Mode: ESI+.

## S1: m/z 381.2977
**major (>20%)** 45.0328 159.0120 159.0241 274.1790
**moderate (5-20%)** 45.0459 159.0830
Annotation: The ion is C21H42NaO4+. Another ion of the same compound would help confirm this. Some main peaks are unassigned, so the spectrum may be mixed. Elutes at 5.4 min.

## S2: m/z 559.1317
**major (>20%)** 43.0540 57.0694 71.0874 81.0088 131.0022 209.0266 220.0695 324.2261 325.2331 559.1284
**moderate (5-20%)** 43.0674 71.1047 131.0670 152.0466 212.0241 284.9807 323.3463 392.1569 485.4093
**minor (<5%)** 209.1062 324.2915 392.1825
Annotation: Fragments with one fitting formula: 57.0694 C4H9+, 43.0540 C3H7+. Elutes at 5.4 min.

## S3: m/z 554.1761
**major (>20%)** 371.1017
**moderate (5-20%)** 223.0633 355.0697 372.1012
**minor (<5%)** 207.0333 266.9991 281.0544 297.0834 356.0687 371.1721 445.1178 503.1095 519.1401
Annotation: Reads as siloxane background ion. Elutes at 5.4 min.

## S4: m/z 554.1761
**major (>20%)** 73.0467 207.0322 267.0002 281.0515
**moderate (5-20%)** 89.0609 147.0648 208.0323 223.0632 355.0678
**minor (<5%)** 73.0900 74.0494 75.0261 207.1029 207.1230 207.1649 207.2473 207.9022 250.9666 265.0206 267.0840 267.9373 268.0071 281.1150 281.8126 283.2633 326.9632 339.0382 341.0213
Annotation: Reads as siloxane background ion. Elutes at 5.4 min.

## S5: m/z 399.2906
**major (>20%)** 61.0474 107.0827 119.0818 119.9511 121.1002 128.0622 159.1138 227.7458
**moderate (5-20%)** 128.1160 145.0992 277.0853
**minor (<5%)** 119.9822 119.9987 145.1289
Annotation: Best ion formula, uncertain: C26H39O3+. A better scan would help confirm this. Some main peaks are unassigned, so the spectrum may be mixed. Elutes at 5.6 min.

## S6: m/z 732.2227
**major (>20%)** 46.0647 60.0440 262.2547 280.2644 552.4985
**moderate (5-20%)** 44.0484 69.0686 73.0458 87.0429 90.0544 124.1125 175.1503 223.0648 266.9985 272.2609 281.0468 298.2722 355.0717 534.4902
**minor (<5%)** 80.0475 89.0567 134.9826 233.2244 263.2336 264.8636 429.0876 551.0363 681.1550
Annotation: Fragments with one fitting formula: 124.1125 C8H14N+, 90.0544 C3H8NO2+, 87.0429 C4H7O2+, 69.0686 C5H9+, 60.0440 C2H6NO+, 46.0647 C2H8N+, 44.0484 C2H6N+. Elutes at 5.6 min.

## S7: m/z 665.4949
**major (>20%)** 353.2304 409.2539 [C21H38NaO6+] 665.4982 [C37H70NaO8+ precursor]
**moderate (5-20%)** 57.0682 99.0799 [C6H11O+] 193.0154 335.2177 [C18H32NaO4+] 365.2242
**minor (<5%)** 60.0431 85.0647 [C5H9O+] 135.1161 [C10H15+] 137.0952 [C9H13O+] 201.0321 237.1111 313.2763 335.2857 353.3278 354.2328 365.2618 410.2280 410.2588 442.1980 461.3209 [C26H46NaO5+] 507.3634 [C28H52NaO6+ (loss of C9H18O2)] 661.3864 661.9551
Annotation: Best ion formula, uncertain: C37H70NaO8+. A better scan would help confirm this. Elutes at 5.7 min.

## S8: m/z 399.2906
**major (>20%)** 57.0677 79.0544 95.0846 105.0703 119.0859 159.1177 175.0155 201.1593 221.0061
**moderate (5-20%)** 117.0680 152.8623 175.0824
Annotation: Tentative formulas, best first: C21H44NaO3S+ (65% of fragment height). Fragments with one fitting formula: 119.0859 C9H11+, 105.0703 C8H9+, 79.0544 C6H7+. Elutes at 5.7 min.

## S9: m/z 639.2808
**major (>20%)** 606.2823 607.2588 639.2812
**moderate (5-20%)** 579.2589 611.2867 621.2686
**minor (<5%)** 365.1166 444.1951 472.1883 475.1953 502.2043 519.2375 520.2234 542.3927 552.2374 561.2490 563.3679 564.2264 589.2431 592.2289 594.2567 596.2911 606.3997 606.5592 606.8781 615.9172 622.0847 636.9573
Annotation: Best ion formula, uncertain: C36H39N4O7+. Elutes at 5.8 min.

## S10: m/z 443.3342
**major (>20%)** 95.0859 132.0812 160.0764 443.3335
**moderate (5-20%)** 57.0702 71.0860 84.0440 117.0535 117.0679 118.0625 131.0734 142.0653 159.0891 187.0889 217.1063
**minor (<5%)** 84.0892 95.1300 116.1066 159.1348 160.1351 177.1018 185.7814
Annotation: Best ion formula, uncertain: C23H48NaO6+. A better scan would help confirm this. Elutes at 5.9 min.

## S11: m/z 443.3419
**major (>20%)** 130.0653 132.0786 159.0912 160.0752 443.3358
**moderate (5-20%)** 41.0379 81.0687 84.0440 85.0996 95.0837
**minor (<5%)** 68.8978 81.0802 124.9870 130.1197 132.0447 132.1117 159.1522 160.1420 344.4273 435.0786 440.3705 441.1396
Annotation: Fragments with one fitting formula: 159.0912 C10H11N2+, 130.0653 C9H8N+, 84.0440 C4H6NO+, 41.0379 C3H5+. Elutes at 5.9 min.

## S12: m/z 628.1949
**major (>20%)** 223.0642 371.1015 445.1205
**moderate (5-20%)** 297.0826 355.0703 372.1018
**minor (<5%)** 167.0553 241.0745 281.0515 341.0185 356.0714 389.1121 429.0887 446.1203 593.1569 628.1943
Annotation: Reads as siloxane background ion. Elutes at 6.0 min.

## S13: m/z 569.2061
**major (>20%)** 95.0858 [C7H11+] 196.0119 209.0313 [C6H10ClN2O4+] 253.8514 569.2037 [C30H34ClN2O7+ precursor]
**minor (<5%)** 196.0845 253.9152 406.9939 529.2195
Annotation: Tentatively CCC(=O)c1ccc(Cl)cc1-c1cc(=O)n(C(CCOC(C)(C)C)C(=O)Nc2ccc(C(=O)O)cc2)cc1OC (C30H33ClN2O7, [M+H]+). A better scan would help confirm this. Elutes at 6.2 min.
Possible structures for C30H33ClN2O7 [M+H]+ (probability): CCC(=O)c1ccc(Cl)cc1-c1cc(=O)n(C(CCOC(C)(C)C)C(=O)Nc2ccc(C(=O)O)cc2)cc1OC, p=0.65 | not listed, p=0.35

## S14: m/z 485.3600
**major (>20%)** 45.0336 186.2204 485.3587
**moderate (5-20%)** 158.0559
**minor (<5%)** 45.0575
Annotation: Best ion formula, uncertain: C29H50NaO4+. Another ion of the same compound would help confirm this. Elutes at 6.3 min.

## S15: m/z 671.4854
**major (>20%)** 335.2196 391.2456 671.4869 [C39H68NaO7+ precursor]
**moderate (5-20%)** 81.0697 [C6H9+] 95.0858 [C7H11+] 336.2199 337.2742 [C21H37O3+] 531.3673
**minor (<5%)** 55.0539 59.0484 [C3H7O+] 67.0535 [C5H7+] 69.0705 [C5H9+] 109.0989 119.0850 [C9H11+] 121.0627 [C6H10NaO+] 163.1493 167.1435 [C11H19O+] 195.0946 334.2012 335.2681 337.2253 338.7021 359.2577 369.1489 557.3743 570.4259 653.4673 667.1490
Annotation: Best ion formula, uncertain: C39H68NaO7+. A better scan would help confirm this. Elutes at 6.4 min.
Possible structures for C39H68O7 [M+Na]+ (probability): Uvaricin, CCCCCCCCCCC(OC(C)=O)C1CCC(C2CCC(C(O)CCCCCCCCCCCCC3=CC(C)OC3=O)O2)O1, p=0.16 | CCCCCCCCCCCCC(OC(C)=O)C1CCC(C(CCCCCCCCCCCCC2=CC(C)OC2=O)OC(C)=O)O1, p=0.03 | CCCCCCCCCCC(OC(C)=O)C1CCC(C2CCC(C(O)CCCCCCCCCCCCC3C=C(C)OC3=O)O2)O1, p=0.03 | not listed, p=0.78

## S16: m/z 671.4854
**major (>20%)** 335.2187 337.2751 [C21H37O3+] 391.2460 671.4847 [C39H68NaO7+ precursor]
**moderate (5-20%)** 67.0532 [C5H7+] 111.0795 [C7H11O+] 149.1310 [C11H17+] 150.0436 319.2224 [C18H32NaO3+] 531.3677
**minor (<5%)** 45.0326 [C2H5O+] 81.0688 [C6H9+] 123.1136 179.1768 221.1135 [C11H18NaO3+] 295.1623 321.2002 326.2734 335.2855 335.7662 338.2790 359.2562 444.8785 531.7333 543.3460 545.3770 [C31H54NaO6+ (loss of C8H14O)] 559.8661 667.7033
Annotation: Best ion formula, uncertain: C39H68NaO7+. A better scan would help confirm this. Elutes at 6.4 min.
Possible structures for C39H68O7 [M+Na]+ (probability): Uvaricin, CCCCCCCCCCC(OC(C)=O)C1CCC(C2CCC(C(O)CCCCCCCCCCCCC3=CC(C)OC3=O)O2)O1, p=0.11 | not listed, p=0.89

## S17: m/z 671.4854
**major (>20%)** 69.0694 [C5H9+] 133.1004 [C10H13+] 177.1253 [C10H18NaO+] 335.2184 392.2542 671.4865 [C39H68NaO7+ precursor]
**moderate (5-20%)** 115.0745 [C6H11O2+] 176.1520 251.1233 [C12H20NaO4+] 334.2050 337.2686 [C19H38NaO3+] 338.1070 391.2424 [C21H36NaO5+] 527.7623 531.3664 545.3689 572.0161 625.4283
**minor (<5%)** 69.1024 115.0911 176.2184 177.1923 335.2953 392.3269 431.1858 571.3883 571.8011
Annotation: Best ion formula, uncertain: C39H68NaO7+. A better scan would help confirm this. Elutes at 6.5 min.
Possible structures for C39H68O7 [M+Na]+ (probability): Uvaricin, CCCCCCCCCCC(OC(C)=O)C1CCC(C2CCC(C(O)CCCCCCCCCCCCC3=CC(C)OC3=O)O2)O1, p=0.11 | not listed, p=0.89

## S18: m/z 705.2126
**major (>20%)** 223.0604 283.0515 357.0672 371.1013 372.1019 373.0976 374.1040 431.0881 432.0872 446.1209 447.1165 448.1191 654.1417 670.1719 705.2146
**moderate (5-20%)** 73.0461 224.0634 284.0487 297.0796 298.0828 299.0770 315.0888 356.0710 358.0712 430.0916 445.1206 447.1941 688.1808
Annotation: Reads as siloxane background ion. A better scan would help confirm this. Elutes at 6.5 min.

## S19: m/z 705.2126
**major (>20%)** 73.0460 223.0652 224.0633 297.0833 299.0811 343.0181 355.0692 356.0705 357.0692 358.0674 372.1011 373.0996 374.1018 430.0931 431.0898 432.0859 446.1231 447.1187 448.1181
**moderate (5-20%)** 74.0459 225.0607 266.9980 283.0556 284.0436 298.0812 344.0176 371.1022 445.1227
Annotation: Reads as siloxane background ion. A better scan would help confirm this. Elutes at 6.5 min.

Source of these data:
Species: Thapsia garganica
Preparation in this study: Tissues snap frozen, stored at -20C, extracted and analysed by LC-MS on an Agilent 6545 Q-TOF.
Dataset: Thapsia Chemical Defense
